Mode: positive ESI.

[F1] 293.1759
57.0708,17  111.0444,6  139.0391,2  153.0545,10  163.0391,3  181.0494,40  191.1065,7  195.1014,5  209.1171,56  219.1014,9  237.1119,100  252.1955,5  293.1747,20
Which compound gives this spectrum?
C17H25O4+; most likely C17H24O4 as [M+H]+. No structure assigned. (p = 0.83). tR 75.2 min.
Annotated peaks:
m/z 57.0708 C4H9+
m/z 111.0444 C6H7O2+
m/z 153.0545 C8H9O3+
m/z 181.0494 C9H9O4+
m/z 191.1065 C12H15O2+
m/z 195.1014 C11H15O3+
m/z 209.1171 C12H17O3+
m/z 219.1014 C13H15O3+
m/z 237.1119 C13H17O4+
m/z 293.1747 precursor

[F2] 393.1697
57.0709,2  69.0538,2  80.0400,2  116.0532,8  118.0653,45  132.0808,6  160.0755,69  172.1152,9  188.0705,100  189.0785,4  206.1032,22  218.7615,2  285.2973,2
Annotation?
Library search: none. Formula candidates: C16H29N2O7S+ (score 0.11, explains 72%). By mass alone: 160.0755 C10H10NO+, 132.0808 C9H10N+, 118.0653 C8H8N+. tR 75.3 min.

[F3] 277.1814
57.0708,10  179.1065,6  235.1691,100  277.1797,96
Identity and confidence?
[M+H]+ of C17H24O3; a weak lead is (2,6-ditert-butyl-4-formylphenyl) acetate, CC(=O)Oc1c(C(C)(C)C)cc(C=O)cc1C(C)(C)C or something close to it. (p = 0.51). tR 75.3 min.
Annotated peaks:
m/z 57.0708 C4H9+
m/z 179.1065 C11H15O2+
m/z 235.1691 C15H23O2+
m/z 277.1797 precursor
Ranked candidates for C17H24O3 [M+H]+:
(2,6-ditert-butyl-4-formylphenyl) acetate, CC(=O)Oc1c(C(C)(C)C)cc(C=O)cc1C(C)(C)C (34%)
(2,4-ditert-butyl-6-formylphenyl) acetate, CC(=O)Oc1c(C=O)cc(C(C)(C)C)cc1C(C)(C)C (5%)
(3,6-ditert-butyl-2-formylphenyl) acetate, CC(=O)Oc1c(C(C)(C)C)ccc(C(C)(C)C)c1C=O (3%)
CC(=O)OC=C1C=C(C(C)(C)C)C(=O)C(C(C)(C)C)=C1 (3%)
something else (55%)

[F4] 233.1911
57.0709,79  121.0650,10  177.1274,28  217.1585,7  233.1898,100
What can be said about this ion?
C16H25O+; most likely C16H24O as [M+H]+. No structure assigned. (p = 0.85). tR 75.3 min.
Annotated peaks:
m/z 57.0709 C4H9+
m/z 121.0650 C8H9O+
m/z 177.1274 C12H17O+
m/z 217.1585 C15H21O+
m/z 233.1898 precursor
Ranked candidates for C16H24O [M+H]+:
1-(3,5-ditert-butylphenyl)ethanone, CC(=O)c1cc(C(C)(C)C)cc(C(C)(C)C)c1 (10%)
2,6-ditert-butyl-4-ethenylphenol, C=Cc1cc(C(C)(C)C)c(O)c(C(C)(C)C)c1 (8%)
something else (82%)

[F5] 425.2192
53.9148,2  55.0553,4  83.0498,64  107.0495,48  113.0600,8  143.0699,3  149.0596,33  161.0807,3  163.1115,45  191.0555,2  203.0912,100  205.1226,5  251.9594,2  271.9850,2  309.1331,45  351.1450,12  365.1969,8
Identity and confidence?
C22H33O8+; most likely C22H32O8 as [M+H]+. No structure assigned. (p = 0.82). tR 75.4 min.
Annotated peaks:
m/z 83.0498 C5H7O+
m/z 107.0495 C7H7O+
m/z 113.0600 C6H9O2+
m/z 149.0596 C9H9O2+
m/z 163.1115 C11H15O+
m/z 203.0912 C9H15O5+
m/z 205.1226 C13H17O2+
m/z 309.1331 C16H21O6+
m/z 351.1450 C18H23O7+
m/z 365.1969 C20H29O6+
Ranked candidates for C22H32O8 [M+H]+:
CC(=O)OCC(CO)(COC(C)=O)COC(=O)CCc1ccc(O)c(C(C)(C)C)c1 (in silico) (14%)
something else (86%)

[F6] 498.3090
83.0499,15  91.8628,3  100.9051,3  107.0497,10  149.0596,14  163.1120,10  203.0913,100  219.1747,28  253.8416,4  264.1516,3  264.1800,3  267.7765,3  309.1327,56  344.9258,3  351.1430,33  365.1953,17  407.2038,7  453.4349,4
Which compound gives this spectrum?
Best ion formula, uncertain: C26H44NO8+. (p = 0.66). tR 75.4 min.
Annotated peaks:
m/z 83.0499 C5H7O+
m/z 107.0497 C7H7O+
m/z 149.0596 C9H9O2+
m/z 163.1120 C11H15O+
m/z 203.0913 C9H15O5+
m/z 219.1747 C15H23O+
m/z 309.1327 C16H21O6+
m/z 365.1953 C20H29O6+
Ranked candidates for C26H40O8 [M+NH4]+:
CC(=O)OCC(CO)(COC(C)=O)COC(=O)CCc1cc(C(C)(C)C)c(O)c(C(C)(C)C)c1 (in silico) (11%)
something else (89%)

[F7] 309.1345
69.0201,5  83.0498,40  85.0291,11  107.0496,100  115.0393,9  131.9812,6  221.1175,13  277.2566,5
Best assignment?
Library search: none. Formula: undetermined. By mass alone: 115.0393 C5H7O3+, 107.0496 C7H7O+. tR 75.4 min.

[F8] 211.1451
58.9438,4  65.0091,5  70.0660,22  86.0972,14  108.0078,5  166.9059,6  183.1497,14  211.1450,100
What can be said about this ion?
[M+H]+ of C11H18N2O2; a weak lead is Cyclo(proline-leucine), CC(C)CC1NC(=O)C2CCCN2C1=O or something close to it. Likely class: Carboxylic acids and derivatives. (p = 0.61). tR 75.6 min.
Annotated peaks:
m/z 70.0660 C4H8N+
m/z 86.0972 C5H12N+
m/z 183.1497 C10H19N2O+
m/z 211.1450 precursor
Ranked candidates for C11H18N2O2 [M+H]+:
Cyclo(proline-leucine), CC(C)CC1NC(=O)C2CCCN2C1=O (61%)
CCCCC1NC(=O)C2CCCN2C1=O (6%)
something else (33%)

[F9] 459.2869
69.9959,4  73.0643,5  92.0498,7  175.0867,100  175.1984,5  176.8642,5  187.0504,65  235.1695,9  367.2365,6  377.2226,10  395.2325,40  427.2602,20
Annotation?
C26H39N2O5+; most likely C26H38N2O5 as [M+H]+. No structure assigned. (p = 0.83). tR 75.8 min.
Annotated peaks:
m/z 73.0643 C4H9O+
m/z 92.0498 C6H6N+
m/z 175.0867 C10H11N2O+
m/z 187.0504 C10H7N2O2+
m/z 235.1695 C15H23O2+
m/z 377.2226 C24H29N2O2+
m/z 395.2325 C24H31N2O3+
m/z 427.2602 C25H35N2O4+

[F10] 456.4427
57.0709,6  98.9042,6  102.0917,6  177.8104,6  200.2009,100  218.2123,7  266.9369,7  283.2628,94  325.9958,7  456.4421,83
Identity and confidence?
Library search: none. Formula candidates: C28H58NO3+ (score 0.85, explains 67%). Top candidate: [M+H]+ of C28H57NO3. If C28H58NO3+: assigned ions: 283.2628 C18H35O2+, 218.2123 C12H28NO2+, 200.2009 C12H26NO+, 102.0917 C5H12NO+, 57.0709 C4H9+. tR 75.8 min.

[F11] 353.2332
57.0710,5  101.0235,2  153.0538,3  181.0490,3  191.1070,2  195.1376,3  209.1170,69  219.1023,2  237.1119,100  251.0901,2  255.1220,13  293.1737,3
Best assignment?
C20H33O5+; most likely C20H32O5 as [M+H]+. No structure assigned. (p = 0.83). tR 76.1 min.
Annotated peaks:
m/z 209.1170 C12H17O3+
m/z 237.1119 C13H17O4+
m/z 255.1220 C13H19O5+

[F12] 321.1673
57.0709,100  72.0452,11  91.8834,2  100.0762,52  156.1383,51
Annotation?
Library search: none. Formula: undetermined. By mass alone: 156.1383 C9H18NO+, 100.0762 C5H10NO+. tR 76.1 min.

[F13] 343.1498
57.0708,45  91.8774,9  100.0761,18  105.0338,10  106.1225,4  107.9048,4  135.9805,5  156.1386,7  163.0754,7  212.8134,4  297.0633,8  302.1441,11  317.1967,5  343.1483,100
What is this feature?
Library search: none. Formula: undetermined. By mass alone: 156.1386 C9H18NO+, 100.0761 C5H10NO+. tR 76.1 min.

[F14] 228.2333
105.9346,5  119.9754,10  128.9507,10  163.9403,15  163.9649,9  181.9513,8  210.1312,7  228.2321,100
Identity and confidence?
Likely inorganic or metal-containing ion. (p = 0.80). tR 76.4 min.

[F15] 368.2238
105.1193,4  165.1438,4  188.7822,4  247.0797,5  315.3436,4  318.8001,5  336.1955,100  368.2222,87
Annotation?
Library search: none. Formula candidates: C23H30NO3+ (score 0.39, explains 44%). tR 76.4 min.

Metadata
Sample origin: Streptomyces coelicolor
Instrument: Diones UltiMate 3000
Preparation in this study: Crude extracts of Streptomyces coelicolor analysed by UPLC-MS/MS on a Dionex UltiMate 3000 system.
Data set: Streptomyces data August 2019
Tags: Streptomyces
Accession: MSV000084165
